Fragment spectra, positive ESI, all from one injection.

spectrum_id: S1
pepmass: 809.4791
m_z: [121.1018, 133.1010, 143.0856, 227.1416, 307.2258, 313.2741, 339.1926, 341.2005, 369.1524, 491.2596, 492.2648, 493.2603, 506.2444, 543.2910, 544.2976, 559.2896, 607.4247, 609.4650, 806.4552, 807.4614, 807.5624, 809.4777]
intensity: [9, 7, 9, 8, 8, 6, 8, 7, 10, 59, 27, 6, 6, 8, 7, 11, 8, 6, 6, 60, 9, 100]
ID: Low-mass fragments fit 143.0856 C11H11+, 133.1010 C10H13+, 121.1018 C9H13+. Formula: undetermined. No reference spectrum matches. Observed at 507 s.

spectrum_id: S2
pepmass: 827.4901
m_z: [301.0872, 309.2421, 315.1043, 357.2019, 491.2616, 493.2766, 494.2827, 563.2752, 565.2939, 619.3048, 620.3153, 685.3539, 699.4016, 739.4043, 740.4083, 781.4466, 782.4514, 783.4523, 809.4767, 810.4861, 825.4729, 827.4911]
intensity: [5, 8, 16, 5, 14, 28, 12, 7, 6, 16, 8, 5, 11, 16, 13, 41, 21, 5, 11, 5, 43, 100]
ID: Precursor loses H2O to 809.4767, C2H6O to 781.4466. Formula: undetermined. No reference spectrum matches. Observed at 522 s.

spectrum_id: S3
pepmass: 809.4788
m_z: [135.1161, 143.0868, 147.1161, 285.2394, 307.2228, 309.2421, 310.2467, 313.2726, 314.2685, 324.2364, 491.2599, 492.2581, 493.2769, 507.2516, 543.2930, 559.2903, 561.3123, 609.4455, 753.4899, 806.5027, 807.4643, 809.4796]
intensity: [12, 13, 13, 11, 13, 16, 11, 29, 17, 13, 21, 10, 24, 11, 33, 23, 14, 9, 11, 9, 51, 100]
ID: Low-mass fragments fit 147.1161 C11H15+, 135.1161 C10H15+. Formula: undetermined. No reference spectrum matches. Observed at 523 s.

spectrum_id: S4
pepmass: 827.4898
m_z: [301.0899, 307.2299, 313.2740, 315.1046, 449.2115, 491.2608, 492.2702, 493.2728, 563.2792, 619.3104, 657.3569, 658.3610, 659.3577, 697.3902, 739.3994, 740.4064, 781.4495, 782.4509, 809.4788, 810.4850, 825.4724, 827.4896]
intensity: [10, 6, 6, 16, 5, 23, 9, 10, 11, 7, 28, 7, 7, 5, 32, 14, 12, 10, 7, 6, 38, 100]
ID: Precursor loses H2O to 809.4788, C2H6O to 781.4495. Formula: undetermined. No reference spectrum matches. Observed at 524 s.

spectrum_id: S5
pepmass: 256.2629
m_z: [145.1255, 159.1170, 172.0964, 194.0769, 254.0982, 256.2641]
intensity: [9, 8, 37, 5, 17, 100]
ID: Ion formula probably C16H34NO+. This scan alone may not settle the call. Observed at 545 s.

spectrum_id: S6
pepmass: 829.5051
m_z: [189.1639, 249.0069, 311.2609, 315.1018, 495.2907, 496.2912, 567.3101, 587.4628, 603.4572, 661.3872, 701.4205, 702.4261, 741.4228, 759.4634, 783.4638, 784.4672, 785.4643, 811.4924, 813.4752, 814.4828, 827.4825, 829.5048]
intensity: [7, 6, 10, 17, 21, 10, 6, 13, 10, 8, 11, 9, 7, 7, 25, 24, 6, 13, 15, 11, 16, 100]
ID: Precursor loses H2O to 811.4924, C2H6O to 783.4638. Formula: undetermined. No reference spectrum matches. Observed at 554 s.

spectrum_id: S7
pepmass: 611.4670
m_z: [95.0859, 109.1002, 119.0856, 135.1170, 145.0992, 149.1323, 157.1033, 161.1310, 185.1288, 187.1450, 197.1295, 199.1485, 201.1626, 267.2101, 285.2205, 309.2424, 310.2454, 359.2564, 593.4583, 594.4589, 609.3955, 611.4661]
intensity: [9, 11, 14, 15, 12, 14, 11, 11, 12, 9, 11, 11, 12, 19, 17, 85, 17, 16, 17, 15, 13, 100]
ion: ["C7H11+", "C8H13+", "C9H11+", "C10H15+", null, "C11H17+", null, null, null, null, null, "C15H19+", "C15H21+", "C20H27+", "C20H29O+", "C19H33O3+", null, "C23H35O3+", "C39H61O4+ (loss of H2O)", null, null, "C39H63O5+ precursor"]
ID: Ion formula probably C39H63O5+. Observed at 559 s.

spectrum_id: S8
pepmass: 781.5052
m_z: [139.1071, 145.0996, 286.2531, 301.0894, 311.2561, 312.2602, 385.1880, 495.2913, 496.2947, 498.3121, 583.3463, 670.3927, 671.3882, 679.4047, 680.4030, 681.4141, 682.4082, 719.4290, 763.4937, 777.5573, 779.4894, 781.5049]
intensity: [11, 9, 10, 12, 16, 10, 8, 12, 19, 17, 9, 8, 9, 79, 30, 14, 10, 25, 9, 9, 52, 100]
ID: Precursor loses H2O to 763.4937. Formula: undetermined. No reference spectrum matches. Observed at 567 s.

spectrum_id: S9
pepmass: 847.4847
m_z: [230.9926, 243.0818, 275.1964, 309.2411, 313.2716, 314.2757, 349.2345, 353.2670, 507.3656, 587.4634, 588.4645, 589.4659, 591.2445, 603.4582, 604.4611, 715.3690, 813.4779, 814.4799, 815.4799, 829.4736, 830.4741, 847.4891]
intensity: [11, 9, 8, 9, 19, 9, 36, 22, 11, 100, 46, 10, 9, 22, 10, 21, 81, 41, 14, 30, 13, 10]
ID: Precursor loses H2O to 829.4736. Formula: undetermined. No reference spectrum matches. Observed at 576 s.

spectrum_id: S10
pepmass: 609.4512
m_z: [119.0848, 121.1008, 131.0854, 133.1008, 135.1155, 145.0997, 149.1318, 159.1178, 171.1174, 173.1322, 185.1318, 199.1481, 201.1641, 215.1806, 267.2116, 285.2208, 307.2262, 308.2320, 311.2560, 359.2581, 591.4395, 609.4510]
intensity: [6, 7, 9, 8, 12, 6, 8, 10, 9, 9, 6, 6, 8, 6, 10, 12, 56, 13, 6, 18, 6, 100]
ion: ["C9H11+", "C9H13+", "C10H11+", "C10H13+", null, null, "C11H17+", "C12H15+", "C13H15+", "C13H17+", "C14H17+", "C15H19+", "C15H21+", "C16H23+", "C20H27+", "C20H29O+", "C19H31O3+", null, "C19H35O3+", "C23H35O3+", "C39H59O4+ (loss of H2O)", "C39H61O5+ precursor"]
ID: Ion formula probably C39H61O5+. Observed at 593 s.

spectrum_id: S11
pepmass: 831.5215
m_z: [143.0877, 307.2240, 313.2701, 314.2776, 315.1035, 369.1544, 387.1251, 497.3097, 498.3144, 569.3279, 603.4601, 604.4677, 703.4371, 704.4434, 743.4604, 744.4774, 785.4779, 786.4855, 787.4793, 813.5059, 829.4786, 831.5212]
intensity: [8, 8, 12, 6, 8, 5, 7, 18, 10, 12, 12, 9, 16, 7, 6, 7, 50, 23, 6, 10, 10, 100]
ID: Precursor loses H2O to 813.5059, C2H6O to 785.4779. Formula: undetermined. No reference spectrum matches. Observed at 593 s.

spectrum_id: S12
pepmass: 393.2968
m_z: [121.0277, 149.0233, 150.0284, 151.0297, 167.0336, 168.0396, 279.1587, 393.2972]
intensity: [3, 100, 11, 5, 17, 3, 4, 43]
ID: Ion C22H42NaO4+, likely [M+Na]+ of C22H42O4; structure open. Observed at 596 s.

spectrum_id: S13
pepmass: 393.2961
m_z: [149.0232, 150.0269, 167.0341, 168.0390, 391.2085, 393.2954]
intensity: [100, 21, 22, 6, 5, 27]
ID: Ion C22H42NaO4+, likely [M+Na]+ of C22H42O4; structure open. Observed at 600 s.

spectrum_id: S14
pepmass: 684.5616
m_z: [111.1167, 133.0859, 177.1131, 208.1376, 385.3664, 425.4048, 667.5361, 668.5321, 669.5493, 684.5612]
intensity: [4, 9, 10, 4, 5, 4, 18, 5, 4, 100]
ion: ["C8H15+", null, null, null, null, null, "C36H75O10+ (loss of NH3)", "C35H74NO10+ (loss of CH4)", null, "C36H78NO10+ precursor"]
ID: Ion formula C36H78NO10+; adduct and structure open. Likely class: Organooxygen compounds. This scan alone may not settle the call. (p = 0.97). Observed at 603 s.

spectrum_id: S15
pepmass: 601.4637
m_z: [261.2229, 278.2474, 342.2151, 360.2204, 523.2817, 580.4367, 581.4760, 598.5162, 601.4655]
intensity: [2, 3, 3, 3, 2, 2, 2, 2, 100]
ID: Ion formula probably C32H66NaO8+. This ion alone may not settle the call. Observed at 607 s.

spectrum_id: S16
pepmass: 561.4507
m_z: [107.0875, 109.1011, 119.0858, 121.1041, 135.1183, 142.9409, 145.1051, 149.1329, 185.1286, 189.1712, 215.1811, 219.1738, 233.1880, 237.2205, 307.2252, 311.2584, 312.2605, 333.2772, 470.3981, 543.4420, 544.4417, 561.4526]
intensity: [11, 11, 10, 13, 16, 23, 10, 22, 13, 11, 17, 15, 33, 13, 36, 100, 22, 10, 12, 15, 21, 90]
ion: [null, "C8H13+", "C9H11+", null, null, null, null, "C11H17+", null, null, null, "C15H23O+", null, "C16H29O+", "C19H31O3+", "C19H35O3+", null, "C22H37O2+", null, "C35H59O4+ (loss of H2O)", null, "C35H61O5+ precursor"]
ID: Ion formula probably C35H61O5+. Observed at 624 s.

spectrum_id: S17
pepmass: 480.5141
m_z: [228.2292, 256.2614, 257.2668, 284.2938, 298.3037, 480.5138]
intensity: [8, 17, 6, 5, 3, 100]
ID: Ion formula C32H66NO+; adduct and structure open. This scan alone may not settle the call. Observed at 629 s.

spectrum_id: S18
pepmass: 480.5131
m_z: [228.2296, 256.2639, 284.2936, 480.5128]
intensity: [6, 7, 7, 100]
ion: [null, "C16H34NO+", "C18H38NO+", "C32H66NO+ precursor"]
ID: Ion C32H66NO+, likely [M+H]+ of C32H65NO; structure open. (p = 0.98). Observed at 631 s.
Ranked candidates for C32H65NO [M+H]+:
- N-octadecyltetradecanamide, CCCCCCCCCCCCCCCCCCNC(=O)CCCCCCCCCCCCC: 0.28
- N-hexadecylhexadecanamide, CCCCCCCCCCCCCCCCNC(=O)CCCCCCCCCCCCCCC: 0.24
- N-tetradecyloctadecanamide, CCCCCCCCCCCCCCCCCC(=O)NCCCCCCCCCCCCCC: 0.07
- not listed: 0.41

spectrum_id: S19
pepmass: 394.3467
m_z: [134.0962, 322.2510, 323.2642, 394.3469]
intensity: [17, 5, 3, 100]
ion: ["C9H12N+", "C23H32N+ (loss of C5H12)", null, "C28H44N+ precursor"]
ID: [M+H]+ of C28H43N, probably DODPA, CC(C)(C)CC(C)(C)c1ccc(Nc2ccc(C(C)(C)CC(C)(C)C)cc2)cc1. Likely class: Benzene and substituted derivatives. (p = 0.71). Observed at 659 s.
Ranked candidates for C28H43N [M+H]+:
- DODPA, CC(C)(C)CC(C)(C)c1ccc(Nc2ccc(C(C)(C)CC(C)(C)C)cc2)cc1: 0.71
- CCCCCC(C)(C)c1ccc(Nc2ccc(C(C)(C)CCCCC)cc2)cc1: 0.12
- CCC(C)(C)C(C)(C)c1ccc(Nc2ccc(C(C)(C)C(C)(C)CC)cc2)cc1: 0.04
- not listed: 0.13

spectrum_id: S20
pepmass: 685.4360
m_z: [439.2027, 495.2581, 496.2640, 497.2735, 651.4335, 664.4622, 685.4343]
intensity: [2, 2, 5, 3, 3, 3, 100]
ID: Ion formula probably C42H63NaO4P+. This ion alone may not settle the call. Observed at 673 s.

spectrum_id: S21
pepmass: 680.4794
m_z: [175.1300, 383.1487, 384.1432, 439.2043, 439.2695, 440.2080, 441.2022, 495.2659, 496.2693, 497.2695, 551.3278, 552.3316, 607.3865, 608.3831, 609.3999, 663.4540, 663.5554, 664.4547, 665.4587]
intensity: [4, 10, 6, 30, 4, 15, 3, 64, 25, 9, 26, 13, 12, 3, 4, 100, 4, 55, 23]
ion: [null, null, null, "C26H32O4P+", null, "C26H33O4P+•", null, "C30H40O4P+", null, null, "C34H48O4P+", null, "C38H56O4P+ (loss of C4H11N)", null, null, "C42H64O4P+ (loss of NH3)", null, null, null]
ID: [M+NH4]+ of C42H63O4P, probably Tris(2,4-di-tert-butylphenyl)phosphate, CC(C)(C)c1ccc(OP(=O)(Oc2ccc(C(C)(C)C)cc2C(C)(C)C)Oc2ccc(C(C)(C)C)cc2C(C)(C)C)c(C(C)(C)C)c1. (p = 0.77). Observed at 675 s.
Ranked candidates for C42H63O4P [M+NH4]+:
- Tris(2,4-di-tert-butylphenyl)phosphate, CC(C)(C)c1ccc(OP(=O)(Oc2ccc(C(C)(C)C)cc2C(C)(C)C)Oc2ccc(C(C)(C)C)cc2C(C)(C)C)c(C(C)(C)C)c1: 0.77
- not listed: 0.23

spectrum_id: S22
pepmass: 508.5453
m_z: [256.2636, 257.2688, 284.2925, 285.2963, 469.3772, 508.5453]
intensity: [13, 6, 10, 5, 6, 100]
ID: Ion formula C34H70NO+; adduct and structure open. This scan alone may not settle the call. Observed at 700 s.

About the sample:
Species: Cyanobacteria
MS platform: maXis
Title: Cyanobacteria Plate 32 33 34
Tags: cyanobacterial extracts
Repository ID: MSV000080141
